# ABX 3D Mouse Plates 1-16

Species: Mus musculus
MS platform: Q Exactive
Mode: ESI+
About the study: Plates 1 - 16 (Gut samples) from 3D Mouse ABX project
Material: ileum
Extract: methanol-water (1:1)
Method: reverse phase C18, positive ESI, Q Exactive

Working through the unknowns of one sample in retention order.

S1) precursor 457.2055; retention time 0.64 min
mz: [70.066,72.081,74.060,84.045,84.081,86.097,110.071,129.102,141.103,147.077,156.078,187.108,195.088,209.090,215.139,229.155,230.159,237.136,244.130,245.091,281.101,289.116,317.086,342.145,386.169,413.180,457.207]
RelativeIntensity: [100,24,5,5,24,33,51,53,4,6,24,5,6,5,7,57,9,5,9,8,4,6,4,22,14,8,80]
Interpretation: Peaks explained: 229.155 C11H21N2O3+, 70.066 C4H8N+. Likely formula C21H30N4O6 ([M+Na]+, ion C21H30N4NaO6+). Likely class: Polypeptides.
Possible structures for C21H30N4O6 [M+Na]+ (probability): CC(NC(=O)C1CCCN1C(=O)C(NC(=O)C(N)Cc1ccccc1)C(C)O)C(=O)O (in silico): 0.08; CC(NC(=O)C1CCCN1C(=O)C(Cc1ccccc1)NC(=O)C(N)C(C)O)C(=O)O (in silico): 0.05; none of these: 0.87

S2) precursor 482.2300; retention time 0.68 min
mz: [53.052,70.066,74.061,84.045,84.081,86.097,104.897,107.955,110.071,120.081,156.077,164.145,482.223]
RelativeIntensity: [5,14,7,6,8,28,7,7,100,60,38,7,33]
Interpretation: Best ion formula, uncertain: C22H33N4O8+. The selected precursor is its M+1 isotope peak.

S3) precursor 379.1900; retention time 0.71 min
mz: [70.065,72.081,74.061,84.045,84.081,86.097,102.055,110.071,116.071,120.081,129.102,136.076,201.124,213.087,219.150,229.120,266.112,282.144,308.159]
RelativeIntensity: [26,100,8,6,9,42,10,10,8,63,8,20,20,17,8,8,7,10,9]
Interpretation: Fragments with one fitting formula: 136.076 C8H10NO+, 120.081 C8H10N+, 110.071 C5H8N3+, 102.055 C4H8NO2+, 86.097 C5H12N+, 84.081 C5H10N+, 72.081 C4H10N+, 70.065 C4H8N+. Possible markers: 136.076 (tyrosine immonium), 120.081 (phenylalanine immonium), 86.097 (leucine or isoleucine immonium).

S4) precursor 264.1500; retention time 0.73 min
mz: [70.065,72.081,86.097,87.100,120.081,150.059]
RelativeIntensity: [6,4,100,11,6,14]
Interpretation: Best ion formula, uncertain: C17H18N3+. This spectrum alone may not be enough to confirm it.

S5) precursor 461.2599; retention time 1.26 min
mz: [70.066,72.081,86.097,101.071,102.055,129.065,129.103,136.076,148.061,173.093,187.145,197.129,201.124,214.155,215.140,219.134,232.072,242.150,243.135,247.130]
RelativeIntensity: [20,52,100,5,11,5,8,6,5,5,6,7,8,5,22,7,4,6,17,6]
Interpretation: Likely formula C20H36N4O8 ([M+H]+, ion C20H37N4O8+).

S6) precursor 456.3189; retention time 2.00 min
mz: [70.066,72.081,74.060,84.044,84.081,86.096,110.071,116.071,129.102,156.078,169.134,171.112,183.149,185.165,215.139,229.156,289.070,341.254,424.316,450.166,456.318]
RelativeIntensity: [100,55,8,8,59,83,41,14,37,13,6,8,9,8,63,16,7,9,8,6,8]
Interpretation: Likely formula C22H41N5O5 ([M+H]+, ion C22H42N5O5+). A better scan would help confirm this.

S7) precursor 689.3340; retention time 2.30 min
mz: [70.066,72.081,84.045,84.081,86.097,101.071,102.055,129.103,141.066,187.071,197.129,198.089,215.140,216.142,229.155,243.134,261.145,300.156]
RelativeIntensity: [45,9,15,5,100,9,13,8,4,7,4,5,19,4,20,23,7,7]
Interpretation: Likely formula C14H27N3O4S ([2M+Na]+, ion C28H54N6NaO8S2+). This ion alone may not settle the call.

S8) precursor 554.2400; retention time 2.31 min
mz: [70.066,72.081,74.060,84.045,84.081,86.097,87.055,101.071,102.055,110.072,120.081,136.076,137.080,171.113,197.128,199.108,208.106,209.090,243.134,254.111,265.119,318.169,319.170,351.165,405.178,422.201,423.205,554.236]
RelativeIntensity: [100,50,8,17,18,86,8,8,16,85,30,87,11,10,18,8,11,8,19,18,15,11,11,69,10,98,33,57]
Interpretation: Fragments with one fitting formula: 136.076 C8H10NO+, 120.081 C8H10N+, 102.055 C4H8NO2+, 86.097 C5H12N+, 84.081 C5H10N+, 84.045 C4H6NO+, 72.081 C4H10N+, 70.066 C4H8N+. Possible markers: 136.076 (tyrosine immonium), 120.081 (phenylalanine immonium), 86.097 (leucine or isoleucine immonium).

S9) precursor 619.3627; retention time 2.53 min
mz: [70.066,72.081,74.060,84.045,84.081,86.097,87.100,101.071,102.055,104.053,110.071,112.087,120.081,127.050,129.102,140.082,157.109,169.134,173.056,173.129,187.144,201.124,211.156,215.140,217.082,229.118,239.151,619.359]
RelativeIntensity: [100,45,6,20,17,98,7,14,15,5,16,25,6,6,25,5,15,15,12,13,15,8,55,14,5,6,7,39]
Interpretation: Fragments with one fitting formula: 169.134 C9H17N2O+, 110.071 C5H8N3+, 102.055 C4H8NO2+, 86.097 C5H12N+, 84.081 C5H10N+, 84.045 C4H6NO+, 72.081 C4H10N+, 70.066 C4H8N+. Possible markers: 110.071 (histidine immonium), 86.097 (leucine or isoleucine immonium), 84.081 (lysine or pipecolate immonium).

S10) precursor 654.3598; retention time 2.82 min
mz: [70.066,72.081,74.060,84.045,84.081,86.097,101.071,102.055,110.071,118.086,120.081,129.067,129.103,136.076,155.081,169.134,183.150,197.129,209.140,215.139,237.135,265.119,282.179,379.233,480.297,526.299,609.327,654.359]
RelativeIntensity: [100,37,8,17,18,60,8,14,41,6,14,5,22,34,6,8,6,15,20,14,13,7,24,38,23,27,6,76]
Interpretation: Likely formula C31H49N7O7 ([M+Na]+, ion C31H49N7NaO7+). Likely class: Polypeptides. This ion alone may not settle the call.

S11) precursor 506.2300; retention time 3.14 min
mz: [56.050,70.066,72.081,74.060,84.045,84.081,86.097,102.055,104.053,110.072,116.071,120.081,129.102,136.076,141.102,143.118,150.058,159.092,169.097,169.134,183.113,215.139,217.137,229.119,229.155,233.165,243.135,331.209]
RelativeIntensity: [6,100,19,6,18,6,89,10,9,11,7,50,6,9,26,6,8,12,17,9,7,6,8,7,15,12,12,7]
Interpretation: Assigned ions: 141.102 C7H13N2O+, 120.081 C8H10N+, 86.097 C5H12N+, 84.045 C4H6NO+, 72.081 C4H10N+, 70.066 C4H8N+. Best ion formula, uncertain: C20H36N5O8S+.
Possible structures for C20H35N5O8S [M+H]+ (probability): CSCCC(NC(=O)C(NC(=O)C(CO)NC(=O)C1CCCN1C(=O)C(C)N)C(C)O)C(=O)O (in silico): 0.10; none of these: 0.90

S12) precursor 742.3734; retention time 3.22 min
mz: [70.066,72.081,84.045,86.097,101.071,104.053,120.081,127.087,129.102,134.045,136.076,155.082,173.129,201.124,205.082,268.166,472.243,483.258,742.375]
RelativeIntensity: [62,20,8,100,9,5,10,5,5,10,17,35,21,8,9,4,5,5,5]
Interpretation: Likely formula C34H53N7O10 ([M+Na]+, ion C34H53N7NaO10+). This ion alone may not settle the call.

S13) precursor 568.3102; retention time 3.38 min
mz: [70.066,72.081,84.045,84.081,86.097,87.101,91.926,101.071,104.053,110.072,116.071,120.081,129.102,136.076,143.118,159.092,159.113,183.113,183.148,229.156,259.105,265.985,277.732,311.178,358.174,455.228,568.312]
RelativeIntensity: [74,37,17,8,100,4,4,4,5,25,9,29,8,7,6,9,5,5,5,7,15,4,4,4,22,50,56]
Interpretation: Likely formula C28H43N5O6 ([M+Na]+, ion C28H43N5NaO6+). Likely class: Polypeptides. This ion alone may not settle the call.

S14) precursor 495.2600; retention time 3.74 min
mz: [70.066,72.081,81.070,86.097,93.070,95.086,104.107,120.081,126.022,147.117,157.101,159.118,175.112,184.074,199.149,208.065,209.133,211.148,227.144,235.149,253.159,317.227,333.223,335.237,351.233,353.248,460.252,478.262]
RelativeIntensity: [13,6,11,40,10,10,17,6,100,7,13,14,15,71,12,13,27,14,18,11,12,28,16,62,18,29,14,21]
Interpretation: Fragments with one fitting formula: 159.118 C12H15+, 157.101 C12H13+, 104.107 C5H14NO+, 95.086 C7H11+, 93.070 C7H9+, 86.097 C5H12N+, 81.070 C6H9+, 70.066 C4H8N+. Possible markers: 104.107 (choline). Candidate ion formulas, none certain: C27H35N4O5+, score 0.09.

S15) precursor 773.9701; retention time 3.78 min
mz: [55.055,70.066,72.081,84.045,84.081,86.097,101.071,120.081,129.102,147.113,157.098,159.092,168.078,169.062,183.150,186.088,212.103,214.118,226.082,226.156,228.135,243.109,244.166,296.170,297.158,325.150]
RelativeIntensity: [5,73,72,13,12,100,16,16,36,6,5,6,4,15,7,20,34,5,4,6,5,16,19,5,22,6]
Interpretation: Fragments with one fitting formula: 159.092 C10H11N2+, 120.081 C8H10N+, 101.071 C4H9N2O+, 86.097 C5H12N+, 84.081 C5H10N+, 84.045 C4H6NO+, 72.081 C4H10N+, 70.066 C4H8N+. Possible markers: 120.081 (phenylalanine immonium), 86.097 (leucine or isoleucine immonium), 70.066 (proline immonium).

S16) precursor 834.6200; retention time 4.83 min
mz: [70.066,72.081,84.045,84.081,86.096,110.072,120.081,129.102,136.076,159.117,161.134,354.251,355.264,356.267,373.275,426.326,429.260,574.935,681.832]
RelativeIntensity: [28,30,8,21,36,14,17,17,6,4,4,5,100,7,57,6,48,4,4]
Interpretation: Fragments with one fitting formula: 136.076 C8H10NO+, 120.081 C8H10N+, 110.072 C5H8N3+, 86.096 C5H12N+, 84.081 C5H10N+, 84.045 C4H6NO+, 72.081 C4H10N+, 70.066 C4H8N+. Possible markers: 120.081 (phenylalanine immonium), 86.096 (leucine or isoleucine immonium), 84.081 (lysine or pipecolate immonium).

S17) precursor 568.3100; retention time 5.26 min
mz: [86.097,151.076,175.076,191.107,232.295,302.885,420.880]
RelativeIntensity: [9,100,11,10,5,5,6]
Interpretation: Fragments: 191.107 C12H15O2+, 175.076 C11H11O2+, 151.076 C9H11O2+. Best ion formula, uncertain: C29H46NO10+.

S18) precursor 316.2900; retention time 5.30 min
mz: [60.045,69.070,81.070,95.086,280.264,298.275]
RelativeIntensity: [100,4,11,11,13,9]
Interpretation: Fragments with one fitting formula: 95.086 C7H11+, 81.070 C6H9+, 60.045 C2H6NO+.

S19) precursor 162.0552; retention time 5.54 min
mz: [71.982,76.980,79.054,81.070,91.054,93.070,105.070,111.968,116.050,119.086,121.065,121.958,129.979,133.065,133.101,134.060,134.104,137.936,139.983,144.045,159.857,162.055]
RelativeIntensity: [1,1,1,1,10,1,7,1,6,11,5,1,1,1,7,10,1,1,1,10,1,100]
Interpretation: Precursor loses H2O to 144.045, CO to 134.060, CH2O2 to 116.050. Likely formula C9H7NO2 ([M+H]+, ion C9H8NO2+).
Possible structures for C9H7NO2 [M+H]+ (probability): 3-hydroxy-1H-quinolin-2-one, O=c1[nH]c2ccccc2cc1O: 0.12; 2,8-Quinolinediol, O=c1ccc2cccc(O)c2[nH]1: 0.07; quinoline-2,6-diol, Oc1ccc2nc(O)ccc2c1: 0.06; 2,4-Quinolinediol, Oc1cc(O)c2ccccc2n1: 0.05; none of these: 0.70

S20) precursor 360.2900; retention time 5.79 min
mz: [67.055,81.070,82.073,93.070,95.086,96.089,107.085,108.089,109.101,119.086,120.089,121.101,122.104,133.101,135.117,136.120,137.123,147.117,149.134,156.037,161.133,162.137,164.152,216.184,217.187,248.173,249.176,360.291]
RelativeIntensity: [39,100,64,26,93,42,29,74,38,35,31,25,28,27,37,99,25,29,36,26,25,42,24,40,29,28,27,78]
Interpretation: Fragments with one fitting formula: 147.117 C11H15+, 135.117 C10H15+, 119.086 C9H11+, 109.101 C8H13+, 107.085 C8H11+, 95.086 C7H11+, 81.070 C6H9+, 67.055 C5H7+.

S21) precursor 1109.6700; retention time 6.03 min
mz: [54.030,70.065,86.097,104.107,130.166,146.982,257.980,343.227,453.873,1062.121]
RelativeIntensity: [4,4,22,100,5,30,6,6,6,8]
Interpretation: Fragments with one fitting formula: 104.107 C5H14NO+, 86.097 C5H12N+. Possible markers: 104.107 (choline), 86.097 (leucine or isoleucine immonium).
